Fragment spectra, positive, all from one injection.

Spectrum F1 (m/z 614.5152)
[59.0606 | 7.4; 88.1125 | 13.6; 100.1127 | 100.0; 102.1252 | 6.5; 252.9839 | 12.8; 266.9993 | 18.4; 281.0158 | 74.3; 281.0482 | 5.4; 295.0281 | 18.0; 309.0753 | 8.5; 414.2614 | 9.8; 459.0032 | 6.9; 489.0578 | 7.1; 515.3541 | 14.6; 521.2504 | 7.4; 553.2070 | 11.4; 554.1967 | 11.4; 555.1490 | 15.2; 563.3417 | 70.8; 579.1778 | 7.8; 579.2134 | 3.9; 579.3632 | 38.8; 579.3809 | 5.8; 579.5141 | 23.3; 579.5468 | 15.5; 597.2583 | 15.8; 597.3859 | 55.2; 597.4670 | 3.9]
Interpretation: Fragments with one fitting formula: 100.1127 C6H14N+, 88.1125 C5H14N+, 59.0606 C2H7N2+. Formula: undetermined. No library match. Retention time: 11.4 min.

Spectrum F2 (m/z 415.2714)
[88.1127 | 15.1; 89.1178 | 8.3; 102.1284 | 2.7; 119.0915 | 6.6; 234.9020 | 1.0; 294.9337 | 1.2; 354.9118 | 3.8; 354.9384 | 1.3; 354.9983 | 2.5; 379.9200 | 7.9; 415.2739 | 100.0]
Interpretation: Fragments with one fitting formula: 102.1284 C6H16N+, 88.1127 C5H14N+. Formula: undetermined. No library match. Retention time: 11.5 min.

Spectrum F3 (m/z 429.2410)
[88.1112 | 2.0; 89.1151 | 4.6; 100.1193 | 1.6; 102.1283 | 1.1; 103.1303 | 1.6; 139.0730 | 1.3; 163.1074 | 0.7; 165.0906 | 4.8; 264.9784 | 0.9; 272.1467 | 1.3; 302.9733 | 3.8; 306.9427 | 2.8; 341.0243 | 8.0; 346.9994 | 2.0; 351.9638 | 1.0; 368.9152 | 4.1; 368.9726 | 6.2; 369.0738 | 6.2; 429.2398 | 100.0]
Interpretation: Fragments with one fitting formula: 163.1074 C6H15N2O3+, 102.1283 C6H16N+, 88.1112 C5H14N+. Formula: undetermined. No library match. Retention time: 11.6 min.

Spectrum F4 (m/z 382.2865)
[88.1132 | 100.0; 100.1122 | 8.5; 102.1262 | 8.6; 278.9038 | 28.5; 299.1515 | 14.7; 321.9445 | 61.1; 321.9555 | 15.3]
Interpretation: Fragments with one fitting formula: 100.1122 C6H14N+, 88.1132 C5H14N+. Formula: undetermined. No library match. Retention time: 11.8 min.

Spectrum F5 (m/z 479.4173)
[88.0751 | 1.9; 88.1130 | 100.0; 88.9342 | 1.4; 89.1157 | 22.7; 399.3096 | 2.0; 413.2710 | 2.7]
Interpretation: Fragments with one fitting formula: 88.1130 C5H14N+. Candidate ion formulas, none certain: C29H55N2O3+ (56% of fragment height). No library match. Retention time: 12.5 min.

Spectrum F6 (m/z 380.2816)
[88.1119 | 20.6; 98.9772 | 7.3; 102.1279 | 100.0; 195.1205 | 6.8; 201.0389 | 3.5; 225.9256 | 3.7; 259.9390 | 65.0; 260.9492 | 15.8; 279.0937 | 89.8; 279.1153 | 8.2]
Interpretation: Fragments with one fitting formula: 102.1279 C6H16N+, 88.1119 C5H14N+. Formula: undetermined. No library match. Retention time: 12.7 min.

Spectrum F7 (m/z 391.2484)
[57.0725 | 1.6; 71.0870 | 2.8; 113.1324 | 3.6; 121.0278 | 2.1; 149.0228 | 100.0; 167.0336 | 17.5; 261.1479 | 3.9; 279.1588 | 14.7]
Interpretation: Candidate ion formulas, none certain: C23H35O5+ (89% of fragment height). If right, neutral C23H34O5, [M+H]+. If C23H35O5+: peaks explained: 279.1588 C16H23O4+, 167.0336 C8H7O4+, 149.0228 C8H5O3+. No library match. Retention time: 13.5 min.

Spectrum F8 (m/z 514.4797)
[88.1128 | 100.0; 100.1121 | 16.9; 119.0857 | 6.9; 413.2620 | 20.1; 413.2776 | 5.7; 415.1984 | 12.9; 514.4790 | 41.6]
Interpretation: Fragments with one fitting formula: 119.0857 C9H11+, 100.1121 C6H14N+, 88.1128 C5H14N+. Candidate ion formulas, none certain: C31H64NO4+ (62% of fragment height). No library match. Retention time: 13.9 min.

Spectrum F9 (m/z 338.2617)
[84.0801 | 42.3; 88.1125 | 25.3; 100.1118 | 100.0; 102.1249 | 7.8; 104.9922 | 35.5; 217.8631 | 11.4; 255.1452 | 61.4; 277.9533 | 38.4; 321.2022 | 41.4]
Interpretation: Fragments with one fitting formula: 100.1118 C6H14N+, 88.1125 C5H14N+, 84.0801 C5H10N+. Possible markers: 84.0801 (lysine or pipecolate immonium). Formula: undetermined. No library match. Retention time: 14.4 min.

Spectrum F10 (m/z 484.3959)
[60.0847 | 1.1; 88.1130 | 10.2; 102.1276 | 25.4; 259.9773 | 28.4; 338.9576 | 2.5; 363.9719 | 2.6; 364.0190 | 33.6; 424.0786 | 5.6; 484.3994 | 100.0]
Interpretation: Fragments with one fitting formula: 102.1276 C6H16N+, 88.1130 C5H14N+. Formula: undetermined. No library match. Retention time: 15.5 min.

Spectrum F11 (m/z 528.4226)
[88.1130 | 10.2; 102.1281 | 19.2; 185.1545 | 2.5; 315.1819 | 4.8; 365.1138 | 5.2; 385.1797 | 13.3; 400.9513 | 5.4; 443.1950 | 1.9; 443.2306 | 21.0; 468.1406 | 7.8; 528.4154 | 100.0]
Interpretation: Fragments with one fitting formula: 102.1281 C6H16N+, 88.1130 C5H14N+. Formula: undetermined. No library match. Retention time: 15.5 min.

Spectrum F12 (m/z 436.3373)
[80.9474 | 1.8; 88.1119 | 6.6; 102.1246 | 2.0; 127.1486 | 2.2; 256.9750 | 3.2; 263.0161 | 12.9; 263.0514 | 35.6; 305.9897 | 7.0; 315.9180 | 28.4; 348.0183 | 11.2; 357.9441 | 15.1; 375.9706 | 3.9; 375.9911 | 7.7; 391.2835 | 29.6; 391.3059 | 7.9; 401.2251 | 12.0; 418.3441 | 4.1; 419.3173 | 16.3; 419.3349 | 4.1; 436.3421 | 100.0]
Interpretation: Fragments with one fitting formula: 127.1486 C9H19+, 88.1119 C5H14N+. Formula: undetermined. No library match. Retention time: 15.9 min.

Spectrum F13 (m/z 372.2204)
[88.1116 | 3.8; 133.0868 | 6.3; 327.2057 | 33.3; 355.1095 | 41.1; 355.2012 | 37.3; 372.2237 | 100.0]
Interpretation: Fragments with one fitting formula: 133.0868 C6H13O3+, 88.1116 C5H14N+. Possible markers: 133.0868 (polyethylene glycol unit). Formula: undetermined. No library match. Retention time: 16.0 min.

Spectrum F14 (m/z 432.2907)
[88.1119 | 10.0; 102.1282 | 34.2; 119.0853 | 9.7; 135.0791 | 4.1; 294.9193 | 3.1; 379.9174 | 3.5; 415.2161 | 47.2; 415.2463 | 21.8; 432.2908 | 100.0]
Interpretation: Fragments with one fitting formula: 119.0853 C9H11+, 102.1282 C6H16N+, 88.1119 C5H14N+. Formula: undetermined. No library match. Retention time: 16.2 min.

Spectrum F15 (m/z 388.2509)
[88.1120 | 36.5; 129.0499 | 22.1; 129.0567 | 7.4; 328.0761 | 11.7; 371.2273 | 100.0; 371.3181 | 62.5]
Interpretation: Precursor loses NH3 to 371.2273. Fragments with one fitting formula: 88.1120 C5H14N+. Formula: undetermined. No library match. Retention time: 16.5 min.

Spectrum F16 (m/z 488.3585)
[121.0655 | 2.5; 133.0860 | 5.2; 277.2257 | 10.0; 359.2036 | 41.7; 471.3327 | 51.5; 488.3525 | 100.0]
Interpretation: Likely CC(C)(C)CC(C)(C)c1ccc(OCCOCCOCCOCCOCCOCCO)cc1 (C26H46O7, [M+NH4]+). A better scan would help confirm this. Confidence 0.71. Retention time: 17.9 min.
Annotated peaks: m/z 471.3327 C26H47O7+ loss of NH3 | m/z 121.0655 C8H9O+
Candidates for C26H46O7 [M+NH4]+, with the chance of each: CC(C)(C)CC(C)(C)c1ccc(OCCOCCOCCOCCOCCOCCO)cc1, p=71% | something else, p=29%

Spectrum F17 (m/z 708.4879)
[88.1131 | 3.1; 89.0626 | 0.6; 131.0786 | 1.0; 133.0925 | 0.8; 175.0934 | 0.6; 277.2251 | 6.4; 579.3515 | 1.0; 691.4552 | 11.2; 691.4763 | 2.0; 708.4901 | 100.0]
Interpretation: Ion formula probably C36H70NO12+. A better scan would help confirm this. Retention time: 18.3 min.

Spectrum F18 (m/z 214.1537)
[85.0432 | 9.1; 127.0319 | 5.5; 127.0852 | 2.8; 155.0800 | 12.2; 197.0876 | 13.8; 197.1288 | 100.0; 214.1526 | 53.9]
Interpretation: Precursor loses NH3 to 197.1288, C3H9N to 155.0800. Candidate ion formulas, none certain: C10H20N3O2+ (41% of fragment height). If right, neutral C10H19N3O2, [M+H]+. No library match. Retention time: 18.3 min.

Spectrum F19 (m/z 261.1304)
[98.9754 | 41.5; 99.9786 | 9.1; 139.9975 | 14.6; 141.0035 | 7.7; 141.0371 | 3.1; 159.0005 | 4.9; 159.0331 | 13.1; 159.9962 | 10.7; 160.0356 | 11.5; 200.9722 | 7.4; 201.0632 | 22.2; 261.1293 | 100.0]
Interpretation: Probably not a sample metabolite as such: calcium adduct ion, CaC10H25N2OS+. Confidence 0.51. Retention time: 18.6 min.

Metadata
Source: Rattus norvegicus
Study design: Rats selectively bred for low (LCR) or high (HCR) running capacity were sampled at rest or after 10 minutes of exercise. Mitochondria isolated from gastrocnemius muscle were profiled by lipidomics-style LC-MS. The design compares exercise versus rest and the two lines.
Strain: high capacity runner (HCR)
Method: positive mode
Treatment: 10 minutes exercise
Material: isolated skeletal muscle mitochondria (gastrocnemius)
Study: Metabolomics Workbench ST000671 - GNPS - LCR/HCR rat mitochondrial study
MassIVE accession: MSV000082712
